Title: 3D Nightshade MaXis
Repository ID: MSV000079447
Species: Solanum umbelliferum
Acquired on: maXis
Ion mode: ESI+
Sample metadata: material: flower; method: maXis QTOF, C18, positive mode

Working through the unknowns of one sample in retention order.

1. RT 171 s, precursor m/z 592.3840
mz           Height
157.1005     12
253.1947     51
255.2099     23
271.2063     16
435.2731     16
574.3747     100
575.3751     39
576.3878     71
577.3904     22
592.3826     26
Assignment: Ion C33H54NO8+, likely [M+H]+ of C33H53NO8; structure open. Class: Steroids and steroid derivatives. Estimated probability 0.73.
Annotated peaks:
- 592.3826 = precursor
- 574.3747 = C33H52NO7+ loss of H2O
- 435.2731 = C25H39O6+ loss of C8H15NO2
- 271.2063 = C19H27O+
- 255.2099 = C19H27+
- 253.1947 = C19H25+
- 157.1005 = C12H13+

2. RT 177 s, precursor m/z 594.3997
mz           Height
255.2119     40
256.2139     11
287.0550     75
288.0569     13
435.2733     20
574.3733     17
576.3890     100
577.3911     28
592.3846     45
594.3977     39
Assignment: Ion C33H56NO8+, likely [M+H]+ of C33H55NO8; structure open. This scan alone may not settle the call. Estimated probability 0.87.
Annotated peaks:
- 594.3977 = precursor
- 576.3890 = C33H54NO7+ loss of H2O
- 435.2733 = C25H39O6+ loss of C8H17NO2
- 287.0550 = C15H11O6+
- 255.2119 = C19H27+
Ranked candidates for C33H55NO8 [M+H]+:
- CC1CNC2(OC3CC4C5CCC6CC(OC7OC(CO)C(O)C(O)C7O)CCC6(C)C5CCC4(C)C3C2C)C(O)C1 (in silico) (16%)
- other (84%)

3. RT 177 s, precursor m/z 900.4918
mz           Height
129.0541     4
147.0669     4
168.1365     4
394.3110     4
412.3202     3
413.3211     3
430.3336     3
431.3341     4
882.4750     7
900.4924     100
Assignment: Ion C45H74NO17+, likely [M+H]+ of C45H73NO17; structure open. Estimated probability 0.94.
Annotated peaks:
- 900.4924 = precursor
- 430.3336 = C27H44NO3+
- 413.3211 = C31H41+
- 412.3202 = C27H42NO2+
- 394.3110 = C27H40NO+
- 129.0541 = C6H9O3+
Ranked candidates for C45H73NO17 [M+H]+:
- Robeneoside B, CC1CCC2(NC1)OC1CC3C4CC=C5CC(OC6OC(CO)C(O)C(OC7OC(CO)C(O)C(O)C7O)C6OC6OC(C)C(O)C(O)C6O)CCC5(C)C4CC(O)C3(C)C1C2C (13%)
- CC1CCC2(NC1)OC1CC3C4CC=C5CC(OC6OC(CO)C(O)C(OOC7OC(CO)C(O)C(O)C7O)C6OC6OC(C)C(O)C(O)C6O)CCC5(C)C4CCC3(C)C1C2C (4%)
- CC1CCC2(NC1)OC1C(O)C3C4CC=C5CC(OC6OC(CO)C(O)C(OC7OC(CO)C(O)C(O)C7O)C6OC6OC(C)C(O)C(O)C6O)CCC5(C)C4CCC3(C)C1C2C (in silico) (3%)
- other (80%)
